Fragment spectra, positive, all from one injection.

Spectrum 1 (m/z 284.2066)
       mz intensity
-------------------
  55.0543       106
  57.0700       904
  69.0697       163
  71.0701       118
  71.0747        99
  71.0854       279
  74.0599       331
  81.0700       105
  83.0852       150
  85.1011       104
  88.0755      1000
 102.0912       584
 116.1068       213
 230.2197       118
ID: Tentative composition C12H30NO6+. This spectrum alone may not be enough to confirm it. The spectrum may be mixed. Observed at 108 s. CE 40.
Annotated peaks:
  55.0543 = C4H7+
  57.0700 = C4H9+
  69.0697 = C5H9+
  71.0854 = C5H11+
  81.0700 = C6H9+
  83.0852 = C6H11+
  85.1011 = C6H13+

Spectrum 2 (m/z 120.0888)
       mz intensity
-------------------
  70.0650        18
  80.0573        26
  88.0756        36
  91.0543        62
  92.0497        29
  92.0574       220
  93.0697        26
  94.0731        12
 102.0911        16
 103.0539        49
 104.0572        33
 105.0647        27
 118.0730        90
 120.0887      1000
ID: Mass differences fit C2H4 to 92.0574. Low-mass fragments fit 88.0756 C4H10NO+. Observed at 108 s. CE 40.

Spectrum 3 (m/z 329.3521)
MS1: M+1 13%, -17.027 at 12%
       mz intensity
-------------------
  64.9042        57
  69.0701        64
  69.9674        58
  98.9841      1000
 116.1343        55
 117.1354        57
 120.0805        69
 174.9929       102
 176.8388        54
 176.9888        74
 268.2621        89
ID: Tentative composition C20H45N2O+. This ion alone may not settle the call. Much of the strong signal is not assigned to this ion. Observed at 109 s. CE 40.

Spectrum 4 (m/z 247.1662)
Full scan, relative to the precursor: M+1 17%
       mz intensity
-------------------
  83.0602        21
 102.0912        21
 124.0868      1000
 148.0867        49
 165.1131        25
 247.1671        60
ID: Tentative composition C12H19N6+. Observed at 109 s. CE 40.
Annotated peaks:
  124.0868 = C6H10N3+
  148.0867 = C8H10N3+
  247.1671 = C12H19N6+ (precursor)

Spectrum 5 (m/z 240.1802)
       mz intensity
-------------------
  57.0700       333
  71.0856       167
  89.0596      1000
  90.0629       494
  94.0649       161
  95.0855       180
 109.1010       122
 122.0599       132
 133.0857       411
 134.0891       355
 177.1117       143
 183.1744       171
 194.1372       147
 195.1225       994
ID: [M+NH4]+ of C10H22O5; best candidate, uncertain: 3,6,9,12-Tetraoxatetradecan-1-ol, CCOCCOCCOCCOCCO. This spectrum alone may not be enough to confirm it. The spectrum may be mixed. Observed at 109 s. CE 40.
Annotated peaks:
  57.0700 = C4H9+
  71.0856 = C5H11+
  89.0596 = C4H9O2+
  95.0855 = C7H11+
  109.1010 = C8H13+
  177.1117 = C8H17O4+
  195.1225 = C8H19O5+
Candidates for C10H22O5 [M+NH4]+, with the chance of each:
  0.50 3,6,9,12-Tetraoxatetradecan-1-ol, CCOCCOCCOCCOCCO
  0.50 something else

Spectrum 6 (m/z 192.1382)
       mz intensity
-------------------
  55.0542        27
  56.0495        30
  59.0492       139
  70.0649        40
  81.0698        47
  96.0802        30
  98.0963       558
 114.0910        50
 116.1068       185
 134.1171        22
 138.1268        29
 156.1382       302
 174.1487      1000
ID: Low-mass fragments fit 98.0963 C6H12N+, 59.0492 C3H7O+. The spectrum may be mixed. Observed at 109 s. CE 40.

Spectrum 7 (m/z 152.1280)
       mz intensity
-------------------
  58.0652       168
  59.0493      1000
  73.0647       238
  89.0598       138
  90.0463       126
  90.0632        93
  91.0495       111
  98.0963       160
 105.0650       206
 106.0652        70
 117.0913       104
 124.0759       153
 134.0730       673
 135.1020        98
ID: Tentative composition C6H18NO3+. This spectrum alone may not be enough to confirm it. The spectrum may be mixed. Observed at 109 s. CE 40.
Annotated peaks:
  59.0493 = C3H7O+
  73.0647 = C4H9O+
  89.0598 = C4H9O2+
  117.0913 = C6H13O2+
  135.1020 = C6H15O3+

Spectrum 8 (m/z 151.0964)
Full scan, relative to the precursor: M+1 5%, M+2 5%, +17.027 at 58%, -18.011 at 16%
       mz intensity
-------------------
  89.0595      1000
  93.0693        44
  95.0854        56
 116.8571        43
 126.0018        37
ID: C6H15O4+; most likely C6H14O4 as [M+H]+. No structure assigned. Observed at 110 s. CE 40.
Annotated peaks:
  89.0595 = C4H9O2+
Candidates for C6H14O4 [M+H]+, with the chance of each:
  0.41 Triethylene glycol, OCCOCCOCCO
  0.59 something else

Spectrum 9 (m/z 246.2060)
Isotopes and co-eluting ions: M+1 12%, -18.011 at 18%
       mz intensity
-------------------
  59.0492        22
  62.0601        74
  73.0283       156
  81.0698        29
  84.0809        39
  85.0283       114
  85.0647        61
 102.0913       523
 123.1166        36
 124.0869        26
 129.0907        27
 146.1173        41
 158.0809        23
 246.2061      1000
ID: Likely CC1(C)CC(OCCO)CC(C)(C)N1CCO (C13H27NO3, [M+H]+). Observed at 110 s. CE 40.
Annotated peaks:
  59.0492 = C3H7O+
  62.0601 = C2H8NO+
  73.0283 = C3H5O2+
  81.0698 = C6H9+
  84.0809 = C5H10N+ tetrahydropyridinium (piperidine type)
  85.0283 = C4H5O2+
  85.0647 = C5H9O+
  102.0913 = C5H12NO+
  123.1166 = C9H15+
  129.0907 = C7H13O2+
  146.1173 = C7H16NO2+
  246.2061 = C13H28NO3+ (precursor)
Candidates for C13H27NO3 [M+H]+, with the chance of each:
  0.71 CC1(C)CC(OCCO)CC(C)(C)N1CCO
  0.03 1,3-bis(2-hydroxyethyl)-2,2,6,6-tetramethylpiperidin-4-ol, CC1(C)CC(O)C(CCO)C(C)(C)N1CCO
  0.26 something else

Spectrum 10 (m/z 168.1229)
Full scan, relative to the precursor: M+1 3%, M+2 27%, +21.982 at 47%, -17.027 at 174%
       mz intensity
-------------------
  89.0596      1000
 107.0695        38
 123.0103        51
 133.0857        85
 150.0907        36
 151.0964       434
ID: [M+NH4]+ of C6H14O4; best candidate, uncertain: Triethylene glycol, OCCOCCOCCO. Observed at 110 s. CE 40.
Annotated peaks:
  89.0596 = C4H9O2+
  133.0857 = C6H13O3+
  151.0964 = C6H15O4+
Candidates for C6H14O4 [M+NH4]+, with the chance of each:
  0.52 Triethylene glycol, OCCOCCOCCO
  0.48 something else

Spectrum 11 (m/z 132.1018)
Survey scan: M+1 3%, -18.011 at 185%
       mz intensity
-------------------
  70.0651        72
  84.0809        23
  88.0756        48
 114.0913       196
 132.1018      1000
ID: Likely 4-(2-Hydroxyethyl)morpholine, OCCN1CCOCC1 or a close isomer (C6H13NO2, [M+H]+). Observed at 110 s. CE 40.
Annotated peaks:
  70.0651 = C4H8N+
  84.0809 = C5H10N+
  88.0756 = C4H10NO+
  114.0913 = C6H12NO+
  132.1018 = C6H14NO2+ (precursor)
Candidates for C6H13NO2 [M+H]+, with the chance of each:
  0.39 4-(2-Hydroxyethyl)morpholine, OCCN1CCOCC1
  0.61 something else

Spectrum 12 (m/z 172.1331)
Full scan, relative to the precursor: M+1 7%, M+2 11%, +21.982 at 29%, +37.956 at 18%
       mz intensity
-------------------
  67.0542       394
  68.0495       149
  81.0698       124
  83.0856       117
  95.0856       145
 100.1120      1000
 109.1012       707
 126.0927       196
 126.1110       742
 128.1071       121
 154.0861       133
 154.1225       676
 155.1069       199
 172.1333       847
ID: C9H18NO2+; most likely C9H17NO2 as [M+H]+. No structure assigned. Observed at 110 s. CE 40.
Annotated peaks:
  67.0542 = C5H7+
  68.0495 = C4H6N+
  81.0698 = C6H9+
  83.0856 = C6H11+
  95.0856 = C7H11+
  100.1120 = C6H14N+
  109.1012 = C8H13+
  128.1071 = C7H14NO+
  154.1225 = C9H16NO+
  155.1069 = C9H15O2+
  172.1333 = C9H18NO2+ (precursor)

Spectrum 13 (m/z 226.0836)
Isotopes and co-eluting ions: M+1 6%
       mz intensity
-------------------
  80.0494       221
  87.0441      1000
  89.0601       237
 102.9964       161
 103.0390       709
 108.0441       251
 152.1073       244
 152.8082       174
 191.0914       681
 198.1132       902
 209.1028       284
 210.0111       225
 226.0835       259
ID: Low-mass fragments fit 108.0441 C6H6NO+, 103.0390 C4H7O3+, 89.0601 C4H9O2+, 87.0441 C4H7O2+, 80.0494 C5H6N+. Possible markers: 89.0601 (polyethylene glycol unit). Observed at 110 s. CE 40.

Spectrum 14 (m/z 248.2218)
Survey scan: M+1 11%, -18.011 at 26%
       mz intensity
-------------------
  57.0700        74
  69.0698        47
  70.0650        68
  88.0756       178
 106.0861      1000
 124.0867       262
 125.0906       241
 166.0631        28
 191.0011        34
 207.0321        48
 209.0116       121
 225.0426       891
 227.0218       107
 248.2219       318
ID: Ion formula C13H30NO3+; adduct and structure open. Much of the strong signal is not assigned to this ion. Observed at 110 s. CE 40.

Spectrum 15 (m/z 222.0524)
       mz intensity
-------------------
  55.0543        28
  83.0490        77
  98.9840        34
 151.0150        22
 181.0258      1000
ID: Tentative composition C7H13NO5P+. Observed at 110 s. CE 40.
Annotated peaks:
  83.0490 = C5H7O+
  181.0258 = C5H10O5P+

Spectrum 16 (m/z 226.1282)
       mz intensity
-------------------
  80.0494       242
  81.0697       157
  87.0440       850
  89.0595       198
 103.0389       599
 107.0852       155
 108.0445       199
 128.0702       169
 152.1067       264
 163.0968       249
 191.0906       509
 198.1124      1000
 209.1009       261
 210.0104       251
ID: Tentative composition C8H20NO6+. The spectrum may be mixed. Observed at 110 s. CE 40.
Annotated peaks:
  80.0494 = C5H6N+
  81.0697 = C6H9+
  87.0440 = C4H7O2+
  89.0595 = C4H9O2+
  103.0389 = C4H7O3+
  108.0445 = C6H6NO+
  128.0702 = C6H10NO2+
  163.0968 = C7H15O4+
  191.0906 = C8H15O5+
  209.1009 = C8H17O6+

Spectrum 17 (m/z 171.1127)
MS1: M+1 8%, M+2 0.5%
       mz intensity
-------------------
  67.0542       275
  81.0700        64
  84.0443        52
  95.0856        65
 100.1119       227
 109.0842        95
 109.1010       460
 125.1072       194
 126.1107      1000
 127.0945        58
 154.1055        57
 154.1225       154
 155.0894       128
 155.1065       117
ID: Ion formula C8H15N2O2+; adduct and structure open. Much of the strong signal is not assigned to this ion. Observed at 112 s. CE 40.

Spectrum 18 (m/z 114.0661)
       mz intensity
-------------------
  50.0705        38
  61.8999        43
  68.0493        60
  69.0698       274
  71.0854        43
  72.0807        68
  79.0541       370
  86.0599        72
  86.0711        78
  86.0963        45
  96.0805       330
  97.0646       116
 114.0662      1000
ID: Ion formula C4H8N3O+; adduct and structure open. A better scan would help confirm this. The spectrum may be mixed. Observed at 112 s. CE 40.

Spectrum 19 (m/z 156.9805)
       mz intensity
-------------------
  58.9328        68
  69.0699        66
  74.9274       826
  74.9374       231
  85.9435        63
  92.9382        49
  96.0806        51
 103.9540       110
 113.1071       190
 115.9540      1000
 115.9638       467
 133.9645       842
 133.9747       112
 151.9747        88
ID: Unassigned. Observed at 112 s. CE 40.

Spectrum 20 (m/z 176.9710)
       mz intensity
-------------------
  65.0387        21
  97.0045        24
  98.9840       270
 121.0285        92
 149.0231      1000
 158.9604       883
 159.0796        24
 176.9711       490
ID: Tentative composition CH7O6P2+. This ion alone may not settle the call. The spectrum may be mixed. Observed at 113 s. CE 40.

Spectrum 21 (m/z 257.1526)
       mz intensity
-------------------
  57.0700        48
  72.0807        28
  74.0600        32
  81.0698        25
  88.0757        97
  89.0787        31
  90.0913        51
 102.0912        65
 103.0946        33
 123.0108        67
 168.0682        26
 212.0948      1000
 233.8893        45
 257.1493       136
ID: Mass differences fit C2H7N to 212.0948. Low-mass fragments fit 90.0913 C4H12NO+. The spectrum may be mixed. Observed at 113 s. CE 40.

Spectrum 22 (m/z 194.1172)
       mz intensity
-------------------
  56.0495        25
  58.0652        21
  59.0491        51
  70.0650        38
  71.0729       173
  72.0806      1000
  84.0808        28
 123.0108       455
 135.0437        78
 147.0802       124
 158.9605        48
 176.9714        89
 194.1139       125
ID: Low-mass fragments fit 72.0806 C4H10N+, 59.0491 C3H7O+. The spectrum may be mixed. Observed at 113 s. CE 40.

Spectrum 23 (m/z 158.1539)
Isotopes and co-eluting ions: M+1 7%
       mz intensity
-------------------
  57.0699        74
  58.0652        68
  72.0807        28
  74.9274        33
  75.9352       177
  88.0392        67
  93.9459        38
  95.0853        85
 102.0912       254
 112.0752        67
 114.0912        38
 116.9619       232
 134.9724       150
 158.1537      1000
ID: Tentative composition C9H20NO+. Observed at 113 s. CE 40.

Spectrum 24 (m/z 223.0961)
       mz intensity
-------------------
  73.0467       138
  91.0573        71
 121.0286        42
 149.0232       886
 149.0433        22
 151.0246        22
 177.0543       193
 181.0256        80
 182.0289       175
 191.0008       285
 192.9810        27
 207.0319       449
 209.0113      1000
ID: Ion formula C12H15O4+; adduct and structure open. The spectrum may be mixed. Observed at 113 s. CE 40.

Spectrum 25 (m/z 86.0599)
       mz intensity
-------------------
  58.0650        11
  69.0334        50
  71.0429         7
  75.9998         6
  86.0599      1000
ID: Ion formula C4H8NO+; adduct and structure open. Observed at 113 s. CE 40.
Annotated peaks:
  58.0650 = C3H8N+
  69.0334 = C4H5O+
  86.0599 = C4H8NO+ (precursor)
Candidates, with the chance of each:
  0.30 gamma-Aminobutyric acid, NCCCC(=O)O as [M+H-H2O]+
  0.06 Methacrylamide, C=C(C)C(N)=O as [M+H]+
  0.64 something else

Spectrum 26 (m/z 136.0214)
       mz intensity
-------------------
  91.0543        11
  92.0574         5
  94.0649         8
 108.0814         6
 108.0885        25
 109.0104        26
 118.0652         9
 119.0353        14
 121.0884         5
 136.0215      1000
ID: Tentative composition C7H6NS+. The spectrum may be mixed. Observed at 113 s. CE 40.

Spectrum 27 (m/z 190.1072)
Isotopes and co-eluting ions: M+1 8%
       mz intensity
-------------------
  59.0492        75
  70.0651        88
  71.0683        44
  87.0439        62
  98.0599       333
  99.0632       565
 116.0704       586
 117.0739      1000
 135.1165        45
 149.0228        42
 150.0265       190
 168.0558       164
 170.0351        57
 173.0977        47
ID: Tentative composition C8H16NO4+. Much of the strong signal is not assigned to this ion. Observed at 113 s. CE 40.

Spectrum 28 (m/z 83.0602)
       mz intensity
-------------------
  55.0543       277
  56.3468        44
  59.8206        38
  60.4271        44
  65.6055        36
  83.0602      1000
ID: Ion formula C4H7N2+; adduct and structure open. This ion alone may not settle the call. Observed at 114 s. CE 40.

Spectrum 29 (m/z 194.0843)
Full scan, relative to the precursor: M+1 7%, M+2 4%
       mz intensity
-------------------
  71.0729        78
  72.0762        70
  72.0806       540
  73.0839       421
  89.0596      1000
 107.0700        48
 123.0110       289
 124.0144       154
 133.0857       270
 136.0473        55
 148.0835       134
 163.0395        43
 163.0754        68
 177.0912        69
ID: Tentative composition C7H16NO3S+. Observed at 114 s. CE 40.
Annotated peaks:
  72.0806 = C4H10N+
  89.0596 = C4H9O2+
  107.0700 = C4H11O3+
  123.0110 = C3H7O3S+
  133.0857 = C6H13O3+

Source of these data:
Acquired on: Thermo Q Exactive HF-X Orbitrap
Run type: pooled QC
Method: data-dependent MS/MS, positive mode
Run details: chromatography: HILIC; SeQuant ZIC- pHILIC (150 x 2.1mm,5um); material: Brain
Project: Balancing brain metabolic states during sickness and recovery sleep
